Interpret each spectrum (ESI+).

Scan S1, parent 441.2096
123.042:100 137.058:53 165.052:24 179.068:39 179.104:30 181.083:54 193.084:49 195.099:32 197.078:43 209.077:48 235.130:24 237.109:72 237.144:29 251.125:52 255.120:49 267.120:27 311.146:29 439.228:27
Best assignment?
C20H34NaO9+; most likely C20H34O9 as [M+Na]+. No structure assigned. A better scan would help confirm this. Observed at 639 s.
Peak formulas, by exact mass: 179.104 = C9H16NaO2+; 251.125 = C12H20NaO4+ (loss of C8H14O5); 311.146 = C14H24NaO6+ (loss of C6H10O3)

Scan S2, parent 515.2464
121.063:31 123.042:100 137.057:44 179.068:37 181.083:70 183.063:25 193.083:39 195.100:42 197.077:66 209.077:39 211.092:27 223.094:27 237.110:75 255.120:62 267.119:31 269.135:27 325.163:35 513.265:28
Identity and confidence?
Best ion formula, uncertain: C23H40NaO11+. A better scan would help confirm this. Observed at 646 s.
Peak formulas, by exact mass: 269.135 = C12H22NaO5+

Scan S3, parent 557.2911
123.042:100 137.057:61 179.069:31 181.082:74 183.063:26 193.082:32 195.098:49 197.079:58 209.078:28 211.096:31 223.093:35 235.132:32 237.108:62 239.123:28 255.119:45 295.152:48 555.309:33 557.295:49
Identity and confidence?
Formula candidates: C26H46NaO11+ (score 0.09, explains 96%). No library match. Observed at 647 s.

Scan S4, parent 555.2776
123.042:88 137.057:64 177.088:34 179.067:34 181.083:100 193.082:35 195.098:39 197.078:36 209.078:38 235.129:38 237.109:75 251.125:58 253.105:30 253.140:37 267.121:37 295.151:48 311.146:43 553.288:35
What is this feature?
Formula candidates: C26H44NaO11+ (score 0.13, explains 96%). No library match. Observed at 649 s.

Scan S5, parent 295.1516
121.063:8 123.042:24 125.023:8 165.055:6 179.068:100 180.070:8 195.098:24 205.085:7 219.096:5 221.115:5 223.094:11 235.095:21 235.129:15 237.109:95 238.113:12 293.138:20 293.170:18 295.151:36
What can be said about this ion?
Best ion formula, uncertain: C14H24NaO5+. Observed at 650 s.
Possible structures for C14H24O5 [M+Na]+ (probability): 1,2-bis[(4S)-2,2-dimethyl-1,3-dioxolan-4-yl]but-3-en-2-ol, C=CC(O)(CC1COC(C)(C)O1)C1COC(C)(C)O1, p=0.16; none of these, p=0.84
Peak formulas, by exact mass: 125.023 = C6H5O3+ (loss of C8H19NaO2); 221.115 = C11H18NaO3+ (loss of C3H6O2); 235.095 = C11H16NaO4+ (loss of C3H8O)

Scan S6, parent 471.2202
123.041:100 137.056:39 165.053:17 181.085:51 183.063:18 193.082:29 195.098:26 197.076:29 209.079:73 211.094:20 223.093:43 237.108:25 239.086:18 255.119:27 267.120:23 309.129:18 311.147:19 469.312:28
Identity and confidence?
Formula candidates: C21H36NaO10+ (score 0.08, explains 87%). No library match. Observed at 651 s.

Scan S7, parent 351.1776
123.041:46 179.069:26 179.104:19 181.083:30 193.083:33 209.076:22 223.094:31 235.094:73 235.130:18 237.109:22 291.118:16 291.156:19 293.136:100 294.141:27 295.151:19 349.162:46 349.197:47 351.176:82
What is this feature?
C17H28NaO6+; most likely C17H28O6 as [M+Na]+. No structure assigned. Observed at 652 s.
Peak formulas, by exact mass: 179.104 = C9H16NaO2+ (loss of C8H12O4); 235.094 = C11H16NaO4+ (loss of C6H12O2); 291.118 = C14H20NaO5+ (loss of C3H8O); 291.156 = C15H24NaO4+ (loss of C2H4O2); 351.176 = C17H28NaO6+ precursor

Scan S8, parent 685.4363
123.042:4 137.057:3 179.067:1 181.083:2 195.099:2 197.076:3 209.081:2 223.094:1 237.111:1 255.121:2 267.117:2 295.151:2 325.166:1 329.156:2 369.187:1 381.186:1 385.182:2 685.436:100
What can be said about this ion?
Composition C42H63NaO4P+; not identified further. Another ion of the same compound would help confirm this. Observed at 655 s.

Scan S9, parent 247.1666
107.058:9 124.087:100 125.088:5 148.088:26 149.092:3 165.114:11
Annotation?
Best ion formula, uncertain: C12H19N6+. Observed at 655 s.
Peak formulas, by exact mass: 124.087 = C6H10N3+ (loss of C6H9N3); 148.088 = C8H10N3+ (loss of C4H9N3); 165.114 = C8H13N4+ (loss of C4H6N2)

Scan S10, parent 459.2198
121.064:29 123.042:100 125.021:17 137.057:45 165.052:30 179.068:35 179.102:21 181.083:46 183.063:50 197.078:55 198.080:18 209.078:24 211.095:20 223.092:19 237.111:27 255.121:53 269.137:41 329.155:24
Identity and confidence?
Best ion formula, uncertain: C20H36NaO10+. Another ion of the same compound would help confirm this. Observed at 657 s.
Peak formulas, by exact mass: 125.021 = C4H6NaO3+; 329.155 = C14H26NaO7+ (loss of C6H10O3)

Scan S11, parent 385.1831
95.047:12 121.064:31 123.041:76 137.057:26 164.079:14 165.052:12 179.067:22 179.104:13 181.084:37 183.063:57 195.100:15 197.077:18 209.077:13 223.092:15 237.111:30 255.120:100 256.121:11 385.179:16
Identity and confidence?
Best ion formula, uncertain: C17H30NaO8+. Observed at 658 s.
Peak formulas, by exact mass: 95.047 = C4H8NaO+; 179.104 = C9H16NaO2+; 385.179 = C17H30NaO8+ precursor

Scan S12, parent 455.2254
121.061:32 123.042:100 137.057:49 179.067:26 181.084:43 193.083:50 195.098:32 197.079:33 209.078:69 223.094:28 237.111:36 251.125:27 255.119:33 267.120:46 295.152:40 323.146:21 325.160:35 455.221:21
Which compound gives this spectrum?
C21H36NaO9+; most likely C21H36O9 as [M+Na]+. No structure assigned. A better scan would help confirm this. Observed at 663 s.
Peak formulas, by exact mass: 251.125 = C12H20NaO4+; 323.146 = C15H24NaO6+ (loss of C6H12O3); 325.160 = C15H26NaO6+ (loss of C6H10O3); 455.221 = C21H36NaO9+ precursor

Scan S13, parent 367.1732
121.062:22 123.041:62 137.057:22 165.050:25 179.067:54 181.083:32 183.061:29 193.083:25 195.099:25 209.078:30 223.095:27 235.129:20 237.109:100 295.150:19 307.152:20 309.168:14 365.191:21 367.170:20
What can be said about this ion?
Best ion formula, uncertain: C19H23N6S+. A better scan would help confirm this. Much of the strong signal is not assigned to this ion. Observed at 668 s.

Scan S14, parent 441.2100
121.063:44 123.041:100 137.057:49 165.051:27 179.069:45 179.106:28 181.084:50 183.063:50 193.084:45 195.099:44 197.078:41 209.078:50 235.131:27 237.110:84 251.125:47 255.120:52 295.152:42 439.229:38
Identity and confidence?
C20H34NaO9+; most likely C20H34O9 as [M+Na]+. No structure assigned. A better scan would help confirm this. Observed at 671 s.
Peak formulas, by exact mass: 251.125 = C12H20NaO4+ (loss of C8H14O5)

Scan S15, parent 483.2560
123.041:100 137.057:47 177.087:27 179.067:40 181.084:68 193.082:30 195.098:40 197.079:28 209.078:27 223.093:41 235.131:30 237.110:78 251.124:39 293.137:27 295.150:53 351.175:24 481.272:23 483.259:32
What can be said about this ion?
Formula candidates: C23H40NaO9+ (score 0.14, explains 96%). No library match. Observed at 672 s.

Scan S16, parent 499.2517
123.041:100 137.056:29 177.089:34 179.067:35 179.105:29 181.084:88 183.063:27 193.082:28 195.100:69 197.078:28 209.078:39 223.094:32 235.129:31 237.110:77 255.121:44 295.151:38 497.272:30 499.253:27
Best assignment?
Best ion formula, uncertain: C23H40NaO10+. A better scan would help confirm this. Observed at 673 s.
Peak formulas, by exact mass: 179.105 = C9H16NaO2+; 499.253 = C23H40NaO10+ precursor

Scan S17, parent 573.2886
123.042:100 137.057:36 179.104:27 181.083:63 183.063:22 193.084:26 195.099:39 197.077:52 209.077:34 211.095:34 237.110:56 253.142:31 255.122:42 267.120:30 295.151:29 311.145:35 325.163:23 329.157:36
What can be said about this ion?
Formula candidates: C26H46NaO12+ (score 0.14, explains 100%). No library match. Observed at 676 s.

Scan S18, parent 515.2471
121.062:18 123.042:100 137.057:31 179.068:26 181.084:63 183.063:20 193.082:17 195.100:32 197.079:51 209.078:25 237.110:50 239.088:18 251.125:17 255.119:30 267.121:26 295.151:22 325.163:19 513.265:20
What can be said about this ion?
Best ion formula, uncertain: C21H35N6O9+. This spectrum alone may not be enough to confirm it. Observed at 677 s.

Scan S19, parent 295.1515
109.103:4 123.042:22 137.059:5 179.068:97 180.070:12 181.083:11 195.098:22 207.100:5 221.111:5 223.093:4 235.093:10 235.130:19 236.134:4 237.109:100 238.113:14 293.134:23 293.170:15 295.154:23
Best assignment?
Best ion formula, uncertain: C14H24NaO5+. Observed at 680 s.
Possible structures for C14H24O5 [M+Na]+ (probability): 1,2-bis[(4S)-2,2-dimethyl-1,3-dioxolan-4-yl]but-3-en-2-ol, C=CC(O)(CC1COC(C)(C)O1)C1COC(C)(C)O1, p=0.16; none of these, p=0.84
Peak formulas, by exact mass: 235.093 = C11H16NaO4+ (loss of C3H8O)

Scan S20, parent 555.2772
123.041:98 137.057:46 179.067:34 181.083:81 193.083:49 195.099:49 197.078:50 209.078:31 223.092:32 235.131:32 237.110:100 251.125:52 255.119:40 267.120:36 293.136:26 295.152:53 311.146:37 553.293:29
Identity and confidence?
Formula candidates: C26H44NaO11+ (score 0.11, explains 96%). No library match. Observed at 682 s.

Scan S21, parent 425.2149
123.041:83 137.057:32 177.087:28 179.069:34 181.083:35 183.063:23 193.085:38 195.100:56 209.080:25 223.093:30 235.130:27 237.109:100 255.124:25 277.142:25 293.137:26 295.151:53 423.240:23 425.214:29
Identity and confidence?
C20H34NaO8+; most likely C20H34O8 as [M+Na]+. No structure assigned. Observed at 684 s.
Peak formulas, by exact mass: 277.142 = C14H22NaO4+ (loss of C6H12O4); 293.137 = C14H22NaO5+ (loss of C6H12O3); 425.214 = C20H34NaO8+ precursor

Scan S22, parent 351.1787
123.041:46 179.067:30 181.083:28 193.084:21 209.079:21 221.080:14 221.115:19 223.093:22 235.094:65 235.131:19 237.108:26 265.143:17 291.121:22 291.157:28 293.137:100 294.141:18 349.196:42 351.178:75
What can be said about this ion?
C17H28NaO6+; most likely C17H28O6 as [M+Na]+. No structure assigned. Observed at 685 s.
Peak formulas, by exact mass: 221.080 = C10H14NaO4+ (loss of C7H14O2); 221.115 = C11H18NaO3+ (loss of C6H10O3); 235.094 = C11H16NaO4+ (loss of C6H12O2); 291.121 = C14H20NaO5+ (loss of C3H8O); 291.157 = C15H24NaO4+ (loss of C2H4O2); 351.178 = C17H28NaO6+ precursor

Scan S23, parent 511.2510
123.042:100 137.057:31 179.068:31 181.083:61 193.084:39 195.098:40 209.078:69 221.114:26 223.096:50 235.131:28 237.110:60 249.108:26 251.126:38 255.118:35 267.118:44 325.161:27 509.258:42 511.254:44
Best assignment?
Best ion formula, uncertain: C22H35N6O8+. This spectrum alone may not be enough to confirm it. Observed at 685 s.
Possible structures for C22H34N6O8 [M+H]+ (probability): CC(NC(=O)C1CCCN1C(=O)CNC(=O)C1CC(O)CN1C(=O)C1CCCN1C(=O)CN)C(=O)O, p=0.39; none of these, p=0.61

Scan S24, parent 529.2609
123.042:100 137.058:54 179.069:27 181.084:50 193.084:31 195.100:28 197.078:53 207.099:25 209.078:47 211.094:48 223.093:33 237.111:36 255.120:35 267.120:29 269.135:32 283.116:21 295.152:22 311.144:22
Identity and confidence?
Formula candidates: C24H42NaO11+ (score 0.12, explains 100%). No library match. Observed at 687 s.

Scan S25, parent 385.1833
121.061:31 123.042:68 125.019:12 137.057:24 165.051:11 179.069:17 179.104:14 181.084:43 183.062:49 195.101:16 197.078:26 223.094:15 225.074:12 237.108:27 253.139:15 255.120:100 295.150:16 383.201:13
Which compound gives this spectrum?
Best ion formula, uncertain: C17H30NaO8+. Observed at 689 s.
Peak formulas, by exact mass: 179.104 = C9H16NaO2+; 225.074 = C9H14NaO5+ (loss of C8H16O3)

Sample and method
Organism or sample type: Ceratotherium simum simum
Instrument: maXis
Study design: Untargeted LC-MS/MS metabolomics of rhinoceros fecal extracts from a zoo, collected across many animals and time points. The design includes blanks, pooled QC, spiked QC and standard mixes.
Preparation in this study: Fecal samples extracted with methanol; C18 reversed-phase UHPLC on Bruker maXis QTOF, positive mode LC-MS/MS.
Extract: methanol
Material: feces
Method: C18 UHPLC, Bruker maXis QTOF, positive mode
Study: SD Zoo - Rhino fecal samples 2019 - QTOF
